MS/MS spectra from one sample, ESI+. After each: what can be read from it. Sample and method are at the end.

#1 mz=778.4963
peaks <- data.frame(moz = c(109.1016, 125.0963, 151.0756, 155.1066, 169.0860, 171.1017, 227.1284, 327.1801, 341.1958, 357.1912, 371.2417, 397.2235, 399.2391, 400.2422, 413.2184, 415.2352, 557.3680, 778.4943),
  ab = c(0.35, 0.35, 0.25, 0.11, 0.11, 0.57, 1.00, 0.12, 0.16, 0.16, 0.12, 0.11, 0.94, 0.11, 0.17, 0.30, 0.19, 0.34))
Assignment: Fragments with one fitting formula: 109.1016 C8H13+. It comes off at 7.7 min.

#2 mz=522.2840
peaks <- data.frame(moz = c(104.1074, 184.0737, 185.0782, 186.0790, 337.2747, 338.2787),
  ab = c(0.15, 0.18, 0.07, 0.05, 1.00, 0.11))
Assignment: Tentatively the lipid LPS 18:2 (C24H44NO9P, [M+H]+). It comes off at 5.8 min.
Peaks:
337.2747: C21H37O3+ loss of C3H8NO6P
184.0737: C5H15NO4P+
104.1074: C5H14NO+

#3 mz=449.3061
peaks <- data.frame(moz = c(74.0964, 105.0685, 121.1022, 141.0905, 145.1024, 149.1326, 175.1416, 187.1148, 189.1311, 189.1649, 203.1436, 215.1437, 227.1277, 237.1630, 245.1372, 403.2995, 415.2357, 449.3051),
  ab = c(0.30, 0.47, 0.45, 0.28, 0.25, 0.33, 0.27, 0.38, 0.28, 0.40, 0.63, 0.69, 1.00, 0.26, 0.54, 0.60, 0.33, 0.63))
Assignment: Ion formula probably C30H41O3+. This scan alone may not settle the call. It comes off at 5.2 min.

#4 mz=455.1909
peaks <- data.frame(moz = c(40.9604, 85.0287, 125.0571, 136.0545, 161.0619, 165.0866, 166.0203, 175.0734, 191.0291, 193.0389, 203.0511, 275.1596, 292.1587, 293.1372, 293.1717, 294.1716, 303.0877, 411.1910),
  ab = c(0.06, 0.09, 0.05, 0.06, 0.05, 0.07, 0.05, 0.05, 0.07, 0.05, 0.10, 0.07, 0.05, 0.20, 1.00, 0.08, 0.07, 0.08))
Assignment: Neutral losses: C6H10O5 to 293.1372. Fragments with one fitting formula: 85.0287 C4H5O2+. It comes off at 3.4 min.

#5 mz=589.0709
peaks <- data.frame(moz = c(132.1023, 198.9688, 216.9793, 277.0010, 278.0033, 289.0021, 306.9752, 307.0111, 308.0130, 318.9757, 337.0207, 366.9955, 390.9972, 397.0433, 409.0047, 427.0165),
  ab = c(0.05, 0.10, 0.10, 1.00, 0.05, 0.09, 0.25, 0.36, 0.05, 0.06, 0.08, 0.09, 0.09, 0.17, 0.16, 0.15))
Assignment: Neutral losses: C6H10O5 to 427.0165, C6H12O6 to 409.0047. It comes off at 0.7 min.

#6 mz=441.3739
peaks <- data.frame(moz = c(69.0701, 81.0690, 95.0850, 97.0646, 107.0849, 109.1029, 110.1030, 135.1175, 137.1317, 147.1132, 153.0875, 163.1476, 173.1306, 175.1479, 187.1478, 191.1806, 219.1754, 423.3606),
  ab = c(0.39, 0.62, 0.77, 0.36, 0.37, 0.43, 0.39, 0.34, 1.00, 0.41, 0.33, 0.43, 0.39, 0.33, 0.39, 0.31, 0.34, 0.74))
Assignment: Composition C30H49O2+; not identified further. Likely class: Prenol lipids. It comes off at 6.9 min.
Peaks:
423.3606: C30H47O+ loss of H2O
219.1754: C15H23O+
191.1806: C14H23+
187.1478: C14H19+
175.1479: C13H19+
163.1476: C12H19+
135.1175: C10H15+
107.0849: C8H11+
97.0646: C6H9O+
95.0850: C7H11+
69.0701: C5H9+

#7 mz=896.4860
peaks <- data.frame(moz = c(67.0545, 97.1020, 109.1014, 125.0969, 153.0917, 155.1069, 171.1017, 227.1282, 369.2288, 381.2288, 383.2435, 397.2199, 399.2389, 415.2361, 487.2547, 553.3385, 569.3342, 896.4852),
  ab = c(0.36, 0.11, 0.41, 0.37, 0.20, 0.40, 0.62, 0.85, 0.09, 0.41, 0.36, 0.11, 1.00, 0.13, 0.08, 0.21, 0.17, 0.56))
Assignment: Fragments with one fitting formula: 125.0969 C8H13O+, 109.1014 C8H13+, 97.1020 C7H13+, 67.0545 C5H7+. It comes off at 7.4 min.

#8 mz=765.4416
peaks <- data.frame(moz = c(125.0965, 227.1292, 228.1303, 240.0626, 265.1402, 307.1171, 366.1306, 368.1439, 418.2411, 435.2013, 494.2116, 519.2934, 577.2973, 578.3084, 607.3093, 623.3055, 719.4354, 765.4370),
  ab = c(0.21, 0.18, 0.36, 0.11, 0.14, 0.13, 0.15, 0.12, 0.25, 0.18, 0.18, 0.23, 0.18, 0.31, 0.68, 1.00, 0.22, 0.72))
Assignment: Neutral losses: CH2O2 to 719.4354. It comes off at 7.8 min.

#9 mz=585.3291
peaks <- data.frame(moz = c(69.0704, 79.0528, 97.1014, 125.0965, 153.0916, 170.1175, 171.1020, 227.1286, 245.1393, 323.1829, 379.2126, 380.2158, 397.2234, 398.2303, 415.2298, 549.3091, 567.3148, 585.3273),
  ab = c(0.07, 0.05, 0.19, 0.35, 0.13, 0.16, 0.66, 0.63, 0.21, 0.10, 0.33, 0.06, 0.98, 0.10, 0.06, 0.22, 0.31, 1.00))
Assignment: Ion formula probably C30H49O11+. It comes off at 5.3 min.
Peaks:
585.3273: precursor
567.3148: C30H47O10+ loss of H2O
549.3091: C30H45O9+ loss of 2 H2O
397.2234: C21H33O7+ loss of C9H16O4
379.2126: C21H31O6+
245.1393: C12H21O5+
227.1286: C12H19O4+
171.1020: C9H15O3+
153.0916: C9H13O2+
125.0965: C8H13O+
97.1014: C7H13+
69.0704: C5H9+

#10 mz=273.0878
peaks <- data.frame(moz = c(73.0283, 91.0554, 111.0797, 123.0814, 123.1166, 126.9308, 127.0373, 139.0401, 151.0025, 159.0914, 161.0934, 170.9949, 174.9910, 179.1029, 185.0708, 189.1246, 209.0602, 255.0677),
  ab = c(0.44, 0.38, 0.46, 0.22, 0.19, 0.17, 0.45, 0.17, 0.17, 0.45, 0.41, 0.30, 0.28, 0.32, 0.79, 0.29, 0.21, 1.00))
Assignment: Ion formula probably C14H13N2O4+. This scan alone may not settle the call. It comes off at 3.0 min.

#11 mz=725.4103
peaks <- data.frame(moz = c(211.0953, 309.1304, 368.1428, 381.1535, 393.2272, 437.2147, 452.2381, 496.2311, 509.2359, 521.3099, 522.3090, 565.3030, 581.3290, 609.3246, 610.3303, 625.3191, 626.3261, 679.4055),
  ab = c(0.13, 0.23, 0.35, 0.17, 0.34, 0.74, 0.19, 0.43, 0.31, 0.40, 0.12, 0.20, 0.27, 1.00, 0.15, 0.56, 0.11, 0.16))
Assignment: Neutral losses: CH2O2 to 679.4055. It comes off at 7.2 min.

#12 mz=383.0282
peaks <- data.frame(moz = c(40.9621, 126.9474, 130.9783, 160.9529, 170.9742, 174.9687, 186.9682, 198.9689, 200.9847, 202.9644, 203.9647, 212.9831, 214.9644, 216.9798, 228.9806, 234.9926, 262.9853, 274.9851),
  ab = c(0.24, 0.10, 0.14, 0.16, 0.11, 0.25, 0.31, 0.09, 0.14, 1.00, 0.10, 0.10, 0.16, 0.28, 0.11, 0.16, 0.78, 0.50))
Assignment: Reads as inorganic or metal-containing ion. It comes off at 0.9 min.

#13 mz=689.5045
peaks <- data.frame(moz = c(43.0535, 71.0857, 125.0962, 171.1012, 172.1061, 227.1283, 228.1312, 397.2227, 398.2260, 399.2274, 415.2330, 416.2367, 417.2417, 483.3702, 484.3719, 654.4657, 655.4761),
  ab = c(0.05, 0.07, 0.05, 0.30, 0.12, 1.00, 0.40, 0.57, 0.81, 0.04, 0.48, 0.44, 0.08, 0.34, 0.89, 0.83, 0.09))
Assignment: Neutral losses: H2O + NH3 to 654.4657. Fragments with one fitting formula: 71.0857 C5H11+, 43.0535 C3H7+. It comes off at 8.3 min.

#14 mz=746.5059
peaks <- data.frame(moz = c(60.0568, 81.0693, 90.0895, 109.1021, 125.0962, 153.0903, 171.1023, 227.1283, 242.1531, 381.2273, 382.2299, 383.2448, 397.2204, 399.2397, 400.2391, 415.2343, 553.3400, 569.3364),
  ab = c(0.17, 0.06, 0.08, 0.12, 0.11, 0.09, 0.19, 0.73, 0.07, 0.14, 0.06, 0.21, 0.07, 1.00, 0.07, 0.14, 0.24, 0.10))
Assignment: Ion C39H72NO12+, likely [M+NH4]+ of C39H68O12; structure open. This scan alone may not settle the call. It comes off at 8.2 min.
Peaks:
415.2343: C21H35O8+
399.2397: C21H35O7+
383.2448: C21H35O6+
381.2273: C21H33O6+
242.1531: C16H20NO+
227.1283: C12H19O4+
171.1023: C9H15O3+
125.0962: C8H13O+
109.1021: C8H13+
81.0693: C6H9+

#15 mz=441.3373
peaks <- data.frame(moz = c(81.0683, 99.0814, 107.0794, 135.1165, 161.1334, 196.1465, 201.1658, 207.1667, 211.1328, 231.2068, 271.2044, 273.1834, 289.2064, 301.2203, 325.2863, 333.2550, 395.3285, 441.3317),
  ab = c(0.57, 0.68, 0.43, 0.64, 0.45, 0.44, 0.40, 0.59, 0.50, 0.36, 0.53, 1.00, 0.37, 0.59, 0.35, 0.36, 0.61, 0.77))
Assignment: Fragments with one fitting formula: 161.1334 C12H17+, 135.1165 C10H15+, 99.0814 C6H11O+. It comes off at 5.1 min.

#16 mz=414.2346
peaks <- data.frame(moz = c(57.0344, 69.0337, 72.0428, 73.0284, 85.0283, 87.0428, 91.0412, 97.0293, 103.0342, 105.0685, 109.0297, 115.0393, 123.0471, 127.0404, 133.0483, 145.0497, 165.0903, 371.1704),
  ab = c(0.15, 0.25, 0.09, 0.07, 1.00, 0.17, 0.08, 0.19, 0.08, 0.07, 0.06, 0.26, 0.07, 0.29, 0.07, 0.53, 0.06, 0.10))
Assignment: [M+NH4]+ of C17H32O10; a weak lead is hexyl 6-O-pentopyranosylhexopyranoside, CCCCCCOC1OC(COC2OCC(O)C(O)C2O)C(O)C(O)C1O or something close to it. Likely class: Fatty Acyls. It comes off at 3.0 min.
Peaks:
145.0497: C6H9O4+
115.0393: C5H7O3+
97.0293: C5H5O2+
85.0283: C4H5O2+
73.0284: C3H5O2+
69.0337: C4H5O+
57.0344: C3H5O+
Ranked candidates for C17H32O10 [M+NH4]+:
hexyl 6-O-pentopyranosylhexopyranoside, CCCCCCOC1OC(COC2OCC(O)C(O)C2O)C(O)C(O)C1O, p=0.57
1-Hexanol arabinosylglucoside, CCCCCCOC1OC(COC2OC(CO)C(O)C2O)C(O)C(O)C1O, p=0.03
none of these, p=0.40

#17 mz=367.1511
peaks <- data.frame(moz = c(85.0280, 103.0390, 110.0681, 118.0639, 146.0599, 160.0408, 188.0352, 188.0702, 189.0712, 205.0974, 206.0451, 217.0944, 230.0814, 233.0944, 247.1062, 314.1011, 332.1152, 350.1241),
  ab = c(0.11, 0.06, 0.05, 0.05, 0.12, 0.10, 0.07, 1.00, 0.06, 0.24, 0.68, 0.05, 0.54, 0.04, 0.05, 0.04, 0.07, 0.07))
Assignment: Ion formula probably C17H23N2O7+. It comes off at 2.1 min.
Peaks:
350.1241: C17H20NO7+ loss of NH3
332.1152: C17H18NO6+ loss of H2O + NH3
314.1011: C17H16NO5+ loss of 2 H2O + NH3
230.0814: C13H12NO3+ loss of C4H11NO4
206.0451: C10H8NO4+ loss of C7H15NO3
205.0974: C11H13N2O2+ loss of C6H10O5
188.0702: C11H10NO2+ loss of C6H13NO5
188.0352: C10H6NO3+ loss of C7H17NO4
146.0599: C9H8NO+
103.0390: C4H7O3+
85.0280: C4H5O2+

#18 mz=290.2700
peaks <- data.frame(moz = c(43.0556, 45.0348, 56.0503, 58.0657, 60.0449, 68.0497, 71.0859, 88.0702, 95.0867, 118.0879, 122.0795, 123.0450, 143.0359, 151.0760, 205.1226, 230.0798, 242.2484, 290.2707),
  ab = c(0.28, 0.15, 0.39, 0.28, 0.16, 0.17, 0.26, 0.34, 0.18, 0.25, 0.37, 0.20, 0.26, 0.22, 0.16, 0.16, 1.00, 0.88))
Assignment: Ion formula probably C16H36NO3+. It comes off at 4.7 min.
Peaks:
290.2707: precursor
242.2484: C15H32NO+ loss of CH4O2
95.0867: C7H11+ loss of C9H25NO3
71.0859: C5H11+
68.0497: C4H6N+
60.0449: C2H6NO+
58.0657: C3H8N+
56.0503: C3H6N+
Ranked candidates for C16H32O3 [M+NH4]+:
16-hydroxypalmitic acid, O=C(O)CCCCCCCCCCCCCCCO, p=0.30
hydroxyhexadecanoate, CCCCCCCCCCCCCCC(O)C(=O)O, p=0.08
none of these, p=0.62

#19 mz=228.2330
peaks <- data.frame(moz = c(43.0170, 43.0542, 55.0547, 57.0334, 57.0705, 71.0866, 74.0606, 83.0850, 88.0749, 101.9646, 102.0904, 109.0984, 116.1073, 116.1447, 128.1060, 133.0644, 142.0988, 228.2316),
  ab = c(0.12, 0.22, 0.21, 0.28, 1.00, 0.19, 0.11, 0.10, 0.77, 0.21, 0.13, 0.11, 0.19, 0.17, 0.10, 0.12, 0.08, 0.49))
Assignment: [M+H]+ of C14H29NO; a weak lead is Tetradecanamide, CCCCCCCCCCCCCC(N)=O or something close to it. It comes off at 6.5 min.
Peaks:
228.2316: precursor
116.1073: C6H14NO+ loss of C8H16
88.0749: C4H10NO+ loss of C10H20
83.0850: C6H11+ loss of C8H19NO
74.0606: C3H8NO+ loss of C11H22
71.0866: C5H11+ loss of C9H19NO
57.0705: C4H9+ loss of C10H21NO
57.0334: C3H5O+ loss of C11H25N
55.0547: C4H7+ loss of C10H23NO
43.0542: C3H7+ loss of C11H23NO
43.0170: C2H3O+ loss of C12H27N
Ranked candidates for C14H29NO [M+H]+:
Tetradecanamide, CCCCCCCCCCCCCC(N)=O, p=0.23
none of these, p=0.77

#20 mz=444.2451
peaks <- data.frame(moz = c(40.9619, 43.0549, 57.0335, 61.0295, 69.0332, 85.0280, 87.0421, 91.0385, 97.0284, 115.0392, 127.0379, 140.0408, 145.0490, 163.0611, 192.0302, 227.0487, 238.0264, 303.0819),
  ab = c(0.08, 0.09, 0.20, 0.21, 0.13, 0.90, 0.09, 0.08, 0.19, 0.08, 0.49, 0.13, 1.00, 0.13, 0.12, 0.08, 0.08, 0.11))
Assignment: [M+NH4]+ of C18H34O11; a weak lead is CCCCCCOC1OC(COC2OC(CO)C(O)C(O)C2O)C(O)C(O)C1O or something close to it. Likely class: Fatty Acyls. It comes off at 2.9 min.
Peaks:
192.0302: C9H6NO4+
163.0611: C6H11O5+
145.0490: C6H9O4+
115.0392: C5H7O3+
97.0284: C5H5O2+
91.0385: C3H7O3+
85.0280: C4H5O2+
69.0332: C4H5O+
61.0295: C2H5O2+
57.0335: C3H5O+
43.0549: C3H7+
Ranked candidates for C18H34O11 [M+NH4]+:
CCCCCCOC1OC(CO)C(OC2OC(CO)C(O)C(O)C2O)C(O)C1O, p=0.25
CCCCCCOC1OC(COC2OC(CO)C(O)C(O)C2O)C(O)C(O)C1O, p=0.04
none of these, p=0.71

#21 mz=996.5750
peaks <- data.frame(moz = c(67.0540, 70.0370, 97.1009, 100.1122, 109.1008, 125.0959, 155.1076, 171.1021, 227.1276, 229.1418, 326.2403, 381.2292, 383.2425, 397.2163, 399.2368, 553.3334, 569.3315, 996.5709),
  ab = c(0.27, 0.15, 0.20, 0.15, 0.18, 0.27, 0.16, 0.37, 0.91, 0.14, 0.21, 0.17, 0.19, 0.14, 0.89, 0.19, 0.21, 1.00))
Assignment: Fragments with one fitting formula: 155.1076 C9H15O2+, 109.1008 C8H13+, 100.1122 C6H14N+, 97.1009 C7H13+, 67.0540 C5H7+. It comes off at 8.4 min.

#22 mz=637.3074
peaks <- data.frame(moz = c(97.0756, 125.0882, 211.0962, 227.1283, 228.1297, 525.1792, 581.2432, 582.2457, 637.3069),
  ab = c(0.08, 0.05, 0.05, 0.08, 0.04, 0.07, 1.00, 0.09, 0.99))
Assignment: Tentatively CC(C)(C)c1ccc(OP2(=O)OCC3(CO2)COP(=O)(Oc2ccc(C(C)(C)C)cc2C(C)(C)C)OC3)c(C(C)(C)C)c1 (C33H50O8P2, [M+H]+). This scan alone may not settle the call. It comes off at 7.6 min.
Peaks:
637.3069: precursor
581.2432: C29H43O8P2+ loss of C4H8
525.1792: C25H35O8P2+ loss of C8H16
227.1283: C12H19O4+
211.0962: C11H15O4+
Ranked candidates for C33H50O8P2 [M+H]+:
CC(C)(C)c1ccc(OP2(=O)OCC3(CO2)COP(=O)(Oc2ccc(C(C)(C)C)cc2C(C)(C)C)OC3)c(C(C)(C)C)c1, p=0.58
none of these, p=0.42

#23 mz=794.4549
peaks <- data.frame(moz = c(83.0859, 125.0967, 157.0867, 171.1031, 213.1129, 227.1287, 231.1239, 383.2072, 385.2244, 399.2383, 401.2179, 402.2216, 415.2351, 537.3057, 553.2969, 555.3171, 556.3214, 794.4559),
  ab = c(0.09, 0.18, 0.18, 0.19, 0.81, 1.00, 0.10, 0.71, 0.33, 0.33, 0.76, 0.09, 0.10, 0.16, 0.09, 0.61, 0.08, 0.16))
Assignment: Fragments with one fitting formula: 157.0867 C8H13O3+, 125.0967 C8H13O+, 83.0859 C6H11+. It comes off at 7.1 min.

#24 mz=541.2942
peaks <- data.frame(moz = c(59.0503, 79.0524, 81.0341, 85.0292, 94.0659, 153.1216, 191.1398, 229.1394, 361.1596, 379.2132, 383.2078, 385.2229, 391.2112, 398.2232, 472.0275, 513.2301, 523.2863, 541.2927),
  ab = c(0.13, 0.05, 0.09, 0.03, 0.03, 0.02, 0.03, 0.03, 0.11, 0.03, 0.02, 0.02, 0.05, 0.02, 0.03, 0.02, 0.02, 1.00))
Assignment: Fragments with one fitting formula: 94.0659 C6H8N+, 85.0292 C4H5O2+, 81.0341 C5H5O+, 59.0503 C3H7O+. It comes off at 5.2 min.

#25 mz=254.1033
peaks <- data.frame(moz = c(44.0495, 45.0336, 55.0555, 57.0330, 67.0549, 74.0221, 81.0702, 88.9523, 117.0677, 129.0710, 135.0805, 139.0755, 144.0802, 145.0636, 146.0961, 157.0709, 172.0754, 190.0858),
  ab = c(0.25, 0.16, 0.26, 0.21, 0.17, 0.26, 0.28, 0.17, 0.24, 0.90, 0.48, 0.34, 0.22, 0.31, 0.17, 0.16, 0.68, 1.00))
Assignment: Ion formula probably C12H16NO5+. It comes off at 2.3 min.
Peaks:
190.0858: C11H12NO2+ loss of CH2O2 + H2O
172.0754: C11H10NO+ loss of CH6O4
146.0961: C10H12N+ loss of C2H4O5
144.0802: C10H10N+ loss of C2H6O5
139.0755: C8H11O2+ loss of C4H5NO3
135.0805: C9H11O+ loss of C3H5NO4
129.0710: C10H9+ loss of C2H7NO5
81.0702: C6H9+ loss of C6H7NO5
67.0549: C5H7+ loss of C7H9NO5
57.0330: C3H5O+ loss of C9H11NO4
45.0336: C2H5O+
44.0495: C2H6N+
Ranked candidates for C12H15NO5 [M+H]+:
2-[3-(4-amino-1,2-dihydroxy-4-oxobutyl)phenyl]acetic acid, NC(=O)CC(O)C(O)c1cccc(CC(=O)O)c1, p=0.15
4-amino-2-benzyl-2-hydroxypentanedioic acid, NC(CC(O)(Cc1ccccc1)C(=O)O)C(=O)O, p=0.09
6-hydroxy-6-(2-nitrophenyl)hexanoic acid, O=C(O)CCCCC(O)c1ccccc1[N+](=O)[O-], p=0.05
none of these, p=0.71

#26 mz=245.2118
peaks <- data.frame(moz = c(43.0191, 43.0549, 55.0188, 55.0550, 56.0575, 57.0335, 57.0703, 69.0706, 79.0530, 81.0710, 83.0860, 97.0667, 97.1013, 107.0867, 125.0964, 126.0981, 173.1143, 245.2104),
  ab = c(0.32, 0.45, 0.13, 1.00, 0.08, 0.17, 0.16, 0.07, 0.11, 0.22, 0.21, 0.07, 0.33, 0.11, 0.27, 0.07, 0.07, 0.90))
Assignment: [M+H]+ of C14H28O3; a weak lead is 7-hydroxyheptyl heptanoate, CCCCCCC(=O)OCCCCCCCO or something close to it. Likely class: Fatty Acyls. It comes off at 6.5 min.
Peaks:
245.2104: precursor
125.0964: C8H13O+ loss of C6H16O2
107.0867: C8H11+ loss of C6H18O3
97.1013: C7H13+ loss of C7H16O3
83.0860: C6H11+ loss of C8H18O3
81.0710: C6H9+ loss of C8H20O3
69.0706: C5H9+ loss of C9H20O3
57.0703: C4H9+ loss of C10H20O3
57.0335: C3H5O+ loss of C11H24O2
55.0550: C4H7+ loss of C10H22O3
55.0188: C3H3O+ loss of C11H26O2
43.0549: C3H7+

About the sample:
This injection: method: positive ESI, C18, iterative data-dependent MS/MS, collision energy 20 eV; run type: pooled QC
Study: Apple Fruit Methanolic Extraction of Metabolites - Data Dependent LC-MSMS
MassIVE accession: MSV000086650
